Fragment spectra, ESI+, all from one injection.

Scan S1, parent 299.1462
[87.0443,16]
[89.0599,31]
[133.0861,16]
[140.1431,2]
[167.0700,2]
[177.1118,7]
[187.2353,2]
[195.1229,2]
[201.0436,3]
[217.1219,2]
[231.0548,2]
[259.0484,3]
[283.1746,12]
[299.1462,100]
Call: Tentative composition C13H24NaO6+. This scan alone may not settle the call. (p = 0.77). Eluted at 0.6 min.
Peaks:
  87.0443 C4H7O2+
  89.0599 C4H9O2+
  133.0861 C6H13O3+
  177.1118 C8H17O4+
  195.1229 C8H19O5+
  299.1462 precursor

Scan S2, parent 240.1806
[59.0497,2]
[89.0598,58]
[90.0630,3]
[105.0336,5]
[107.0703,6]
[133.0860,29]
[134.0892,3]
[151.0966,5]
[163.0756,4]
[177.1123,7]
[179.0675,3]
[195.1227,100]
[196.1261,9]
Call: Likely 3,6,9,12-Tetraoxatetradecan-1-ol, CCOCCOCCOCCOCCO (C10H22O5, [M+NH4]+). Likely class: Organooxygen compounds. (p = 0.73). Eluted at 0.6 min.
Chance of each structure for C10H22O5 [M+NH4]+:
  3,6,9,12-Tetraoxatetradecan-1-ol, CCOCCOCCOCCOCCO (73%)
  something else (27%)
Peaks:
  89.0598 C4H9O2+
  107.0703 C4H11O3+
  151.0966 C6H15O4+ (C4H11NO lost)
  177.1123 C8H17O4+ (C2H9NO lost)
  195.1227 C8H19O5+ (C2H7N lost)

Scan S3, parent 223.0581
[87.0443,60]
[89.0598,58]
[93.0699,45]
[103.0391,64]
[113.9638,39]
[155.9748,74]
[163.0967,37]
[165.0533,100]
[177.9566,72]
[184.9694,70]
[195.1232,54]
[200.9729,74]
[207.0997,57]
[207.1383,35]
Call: Ion formula C9H12NaO5+; adduct and structure open. Another ion of the same compound would help confirm this. Much of the strong signal is not assigned to this ion. Eluted at 0.6 min.

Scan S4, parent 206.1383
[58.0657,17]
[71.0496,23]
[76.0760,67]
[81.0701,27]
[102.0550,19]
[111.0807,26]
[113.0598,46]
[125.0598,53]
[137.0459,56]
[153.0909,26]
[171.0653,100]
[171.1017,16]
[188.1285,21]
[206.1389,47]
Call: Ion formula C9H20NO4+; adduct and structure open. (p = 1.00). Eluted at 0.6 min.
Peaks:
  58.0657 C3H8N+
  71.0496 C4H7O+
  76.0760 C3H10NO+
  81.0701 C6H9+
  102.0550 C4H8NO2+
  111.0807 C7H11O+ (C2H9NO3 lost)
  113.0598 C6H9O2+ (C3H11NO2 lost)
  125.0598 C7H9O2+ (C2H11NO2 lost)
  153.0909 C9H13O2+ (2 H2O + NH3 lost)
  171.1017 C9H15O3+ (H2O + NH3 lost)
  188.1285 C9H18NO3+ (H2O lost)
  206.1389 precursor

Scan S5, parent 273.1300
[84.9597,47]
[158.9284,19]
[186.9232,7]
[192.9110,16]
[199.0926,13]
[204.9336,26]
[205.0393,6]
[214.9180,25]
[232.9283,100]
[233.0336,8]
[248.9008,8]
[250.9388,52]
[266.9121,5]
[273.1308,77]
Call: Likely inorganic or metal-containing ion. (p = 0.80). Eluted at 0.6 min.

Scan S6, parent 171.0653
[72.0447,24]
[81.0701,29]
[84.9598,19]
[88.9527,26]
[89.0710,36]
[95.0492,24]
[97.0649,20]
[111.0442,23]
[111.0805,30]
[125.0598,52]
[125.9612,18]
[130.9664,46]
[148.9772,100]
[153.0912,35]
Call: Ion formula C8H11O4+; adduct and structure open. Possibly formed in the source. Much of the strong signal is not assigned to this ion. Eluted at 0.6 min.

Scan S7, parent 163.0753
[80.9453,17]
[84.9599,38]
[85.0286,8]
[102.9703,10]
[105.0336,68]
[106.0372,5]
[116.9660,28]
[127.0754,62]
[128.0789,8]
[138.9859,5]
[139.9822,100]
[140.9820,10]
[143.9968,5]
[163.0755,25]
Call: Ion formula C10H11O2+; adduct and structure open. Possibly formed in the source. Much of the strong signal is not assigned to this ion. Eluted at 0.6 min.

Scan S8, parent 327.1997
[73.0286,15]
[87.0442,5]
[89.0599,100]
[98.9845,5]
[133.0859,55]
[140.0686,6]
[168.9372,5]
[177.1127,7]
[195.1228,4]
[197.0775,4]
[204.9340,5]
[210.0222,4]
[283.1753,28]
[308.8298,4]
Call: [M+H]+ of C14H30O8; best candidate, uncertain: heptaethylene glycol, OCCOCCOCCOCCOCCOCCOCCO. (p = 0.58). Eluted at 0.6 min.
Chance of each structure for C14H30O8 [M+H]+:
  heptaethylene glycol, OCCOCCOCCOCCOCCOCCOCCO (58%)
  something else (42%)
Peaks:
  73.0286 C3H5O2+
  87.0442 C4H7O2+
  89.0599 C4H9O2+
  133.0859 C6H13O3+
  177.1127 C8H17O4+
  195.1228 C8H19O5+
  283.1753 C12H27O7+ (C2H4O lost)

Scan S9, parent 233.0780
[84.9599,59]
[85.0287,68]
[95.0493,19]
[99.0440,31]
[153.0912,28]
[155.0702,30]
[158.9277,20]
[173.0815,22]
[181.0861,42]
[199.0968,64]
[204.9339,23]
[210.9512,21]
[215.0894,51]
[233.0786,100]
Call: Likely inorganic or metal-containing ion. This scan alone may not settle the call. (p = 0.78). Eluted at 0.6 min.

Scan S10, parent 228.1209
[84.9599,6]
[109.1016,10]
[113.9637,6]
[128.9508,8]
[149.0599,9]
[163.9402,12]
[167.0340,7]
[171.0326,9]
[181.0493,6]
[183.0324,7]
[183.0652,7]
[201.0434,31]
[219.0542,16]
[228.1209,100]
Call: Tentative composition C9H19NNaO4+. This scan alone may not settle the call. Eluted at 0.6 min.

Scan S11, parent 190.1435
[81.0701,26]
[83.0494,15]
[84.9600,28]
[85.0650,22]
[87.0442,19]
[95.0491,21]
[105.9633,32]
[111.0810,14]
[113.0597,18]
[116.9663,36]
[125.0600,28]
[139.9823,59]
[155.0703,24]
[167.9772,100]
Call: C9H20NO3+; most likely C9H16O3 as [M+NH4]+. No structure assigned. Much of the strong signal is not assigned to this ion. Eluted at 0.6 min.

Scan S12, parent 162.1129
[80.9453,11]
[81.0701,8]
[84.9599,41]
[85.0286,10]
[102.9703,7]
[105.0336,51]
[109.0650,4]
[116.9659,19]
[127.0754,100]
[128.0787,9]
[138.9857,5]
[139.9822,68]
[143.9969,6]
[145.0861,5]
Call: C7H16NO3+; most likely C7H12O3 as [M+NH4]+. No structure assigned. Much of the strong signal is not assigned to this ion. Eluted at 0.6 min.

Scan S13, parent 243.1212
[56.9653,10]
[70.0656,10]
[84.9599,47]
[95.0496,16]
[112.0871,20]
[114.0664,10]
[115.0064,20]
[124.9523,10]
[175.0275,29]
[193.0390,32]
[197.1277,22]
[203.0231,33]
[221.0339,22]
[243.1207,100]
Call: Small ions: 95.0496 C6H7O+, 70.0656 C4H8N+. Possible markers: 70.0656 (proline immonium). Formula: undetermined. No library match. Eluted at 0.6 min.

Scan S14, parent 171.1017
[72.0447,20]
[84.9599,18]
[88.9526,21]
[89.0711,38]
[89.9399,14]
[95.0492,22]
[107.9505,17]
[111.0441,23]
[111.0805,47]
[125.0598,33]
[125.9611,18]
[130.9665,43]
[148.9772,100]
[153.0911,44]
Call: C9H15O3+; most likely C9H14O3 as [M+H]+. No structure assigned. Much of the strong signal is not assigned to this ion. Eluted at 0.6 min.

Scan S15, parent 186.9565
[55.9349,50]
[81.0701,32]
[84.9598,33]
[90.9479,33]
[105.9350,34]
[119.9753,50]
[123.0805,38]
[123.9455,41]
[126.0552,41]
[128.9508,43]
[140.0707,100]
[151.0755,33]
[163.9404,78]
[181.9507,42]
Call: Probably not a sample metabolite as such: iron adduct ion, FeC4H5NO4+. This scan alone may not settle the call. (p = 0.86). Eluted at 0.7 min.

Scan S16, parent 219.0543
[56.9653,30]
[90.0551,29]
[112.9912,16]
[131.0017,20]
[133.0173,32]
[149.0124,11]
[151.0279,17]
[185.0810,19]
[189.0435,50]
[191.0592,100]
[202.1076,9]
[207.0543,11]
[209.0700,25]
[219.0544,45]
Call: Probably not a sample metabolite as such: calcium adduct ion, CaC7H15O5+. This scan alone may not settle the call. (p = 0.95). Eluted at 0.7 min.

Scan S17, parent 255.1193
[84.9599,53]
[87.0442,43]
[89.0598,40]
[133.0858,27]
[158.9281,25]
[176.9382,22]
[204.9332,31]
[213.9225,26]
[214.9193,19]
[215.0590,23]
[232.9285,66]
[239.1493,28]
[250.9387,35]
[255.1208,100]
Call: Tentative composition C11H20NaO5+. This scan alone may not settle the call. Much of the strong signal is not assigned to this ion. Eluted at 0.7 min.

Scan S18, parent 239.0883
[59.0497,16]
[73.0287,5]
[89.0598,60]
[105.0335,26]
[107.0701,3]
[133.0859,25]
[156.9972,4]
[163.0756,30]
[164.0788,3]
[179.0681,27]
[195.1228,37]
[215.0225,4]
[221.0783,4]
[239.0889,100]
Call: Tentative composition C10H16NaO5+. This scan alone may not settle the call. (p = 0.70). Eluted at 0.7 min.
Peaks:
  59.0497 C3H7O+
  73.0287 C3H5O2+
  89.0598 C4H9O2+
  105.0335 C7H5O+
  107.0701 C4H11O3+
  133.0859 C6H13O3+
  163.0756 C10H11O2+ (H5NaO3 lost)
  179.0681 C8H12NaO3+ (C2H4O2 lost)
  221.0783 C10H14NaO4+ (H2O lost)
  239.0889 precursor

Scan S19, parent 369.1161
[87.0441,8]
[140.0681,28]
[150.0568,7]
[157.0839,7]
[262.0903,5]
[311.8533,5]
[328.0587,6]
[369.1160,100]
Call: Ion formula C15H22NaO9+; adduct and structure open. This scan alone may not settle the call. Eluted at 0.7 min.

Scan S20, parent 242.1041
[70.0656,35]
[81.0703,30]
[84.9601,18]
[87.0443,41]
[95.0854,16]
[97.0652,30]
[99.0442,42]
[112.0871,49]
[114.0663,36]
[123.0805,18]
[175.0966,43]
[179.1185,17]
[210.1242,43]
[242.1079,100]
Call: Small ions: 97.0652 C6H9O+, 95.0854 C7H11+, 87.0443 C4H7O2+, 81.0703 C6H9+, 70.0656 C4H8N+. Possible markers: 70.0656 (proline immonium). Formula: undetermined. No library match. Eluted at 0.7 min.

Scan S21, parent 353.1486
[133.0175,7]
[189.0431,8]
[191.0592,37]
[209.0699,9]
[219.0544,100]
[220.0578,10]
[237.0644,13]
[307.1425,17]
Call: Precursor loses CH2O2 to 307.1425. Candidate ion formulas, none certain: C12H25N4O6S+ (score 0.16, explains 92%). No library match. Eluted at 0.7 min.

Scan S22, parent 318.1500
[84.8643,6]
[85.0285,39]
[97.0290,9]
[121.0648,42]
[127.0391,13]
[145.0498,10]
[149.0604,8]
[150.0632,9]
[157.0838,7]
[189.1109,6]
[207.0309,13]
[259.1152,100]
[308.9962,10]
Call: Small ions: 97.0290 C5H5O2+, 85.0285 C4H5O2+. Formula: undetermined. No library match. Eluted at 0.7 min.

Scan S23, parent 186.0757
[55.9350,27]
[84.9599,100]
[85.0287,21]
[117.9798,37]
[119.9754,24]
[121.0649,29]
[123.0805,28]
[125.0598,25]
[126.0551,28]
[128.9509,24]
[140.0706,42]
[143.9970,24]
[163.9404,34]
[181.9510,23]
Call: Tentative composition C8H12NO4+. Much of the strong signal is not assigned to this ion. Eluted at 0.7 min.

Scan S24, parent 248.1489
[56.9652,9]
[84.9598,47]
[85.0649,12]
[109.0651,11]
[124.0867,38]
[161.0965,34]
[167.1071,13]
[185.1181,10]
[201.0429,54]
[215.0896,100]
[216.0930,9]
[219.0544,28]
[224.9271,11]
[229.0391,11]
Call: Tentative composition C11H22NO5+. This scan alone may not settle the call. Much of the strong signal is not assigned to this ion. Eluted at 0.7 min.

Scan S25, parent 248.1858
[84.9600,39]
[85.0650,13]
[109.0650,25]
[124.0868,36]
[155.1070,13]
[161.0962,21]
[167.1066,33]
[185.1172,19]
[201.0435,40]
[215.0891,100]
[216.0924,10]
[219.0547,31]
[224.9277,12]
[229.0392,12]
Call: C12H26NO4+; most likely C12H22O4 as [M+NH4]+. No structure assigned. Much of the strong signal is not assigned to this ion. Eluted at 0.7 min.

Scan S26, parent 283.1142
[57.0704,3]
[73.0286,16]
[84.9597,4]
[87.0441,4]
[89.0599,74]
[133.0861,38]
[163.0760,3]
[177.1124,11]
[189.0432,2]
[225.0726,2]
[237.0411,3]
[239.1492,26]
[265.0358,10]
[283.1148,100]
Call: Tentative composition C12H20NaO6+. (p = 0.52). Eluted at 0.7 min.
Peaks:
  73.0286 C3H5O2+
  87.0441 C4H7O2+
  89.0599 C4H9O2+
  133.0861 C6H13O3+
  177.1124 C8H17O4+
  283.1148 precursor

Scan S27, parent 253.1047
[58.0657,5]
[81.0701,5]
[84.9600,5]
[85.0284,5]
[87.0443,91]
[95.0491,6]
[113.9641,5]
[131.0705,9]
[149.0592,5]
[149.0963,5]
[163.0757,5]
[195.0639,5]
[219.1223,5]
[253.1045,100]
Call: C11H18NaO5+; most likely C11H18O5 as [M+Na]+. No structure assigned. (p = 0.78). Eluted at 0.7 min.
Peaks:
  81.0701 C6H9+
  85.0284 C4H5O2+
  87.0443 C4H7O2+
  95.0491 C6H7O+
  131.0705 C6H11O3+
  149.0592 C9H9O2+
  149.0963 C10H13O+
  163.0757 C10H11O2+ (CH7NaO3 lost)
  195.0639 C8H12NaO4+ (C3H6O lost)
  253.1045 precursor

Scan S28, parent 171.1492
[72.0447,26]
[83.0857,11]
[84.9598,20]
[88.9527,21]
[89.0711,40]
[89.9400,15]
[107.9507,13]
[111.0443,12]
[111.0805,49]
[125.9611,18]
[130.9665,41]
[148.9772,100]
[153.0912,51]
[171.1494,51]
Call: Tentative composition C9H19N2O+. Much of the strong signal is not assigned to this ion. Eluted at 0.7 min.

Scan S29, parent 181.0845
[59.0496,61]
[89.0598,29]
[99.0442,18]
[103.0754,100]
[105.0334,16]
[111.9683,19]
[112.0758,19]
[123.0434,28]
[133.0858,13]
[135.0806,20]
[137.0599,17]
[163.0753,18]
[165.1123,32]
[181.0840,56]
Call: Small ions: 89.0598 C4H9O2+, 59.0496 C3H7O+. Possible markers: 89.0598 (polyethylene glycol unit). Formula: undetermined. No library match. Eluted at 0.8 min.

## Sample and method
Organism or sample type: Homo sapiens
Acquired on: Q Exactive
Extract: ethanol-water (9:1)
Material: oral cavity swab
Method: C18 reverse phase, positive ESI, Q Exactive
Time: day 5
Tags: SEED, untargeted metabolomics, fecal
Repository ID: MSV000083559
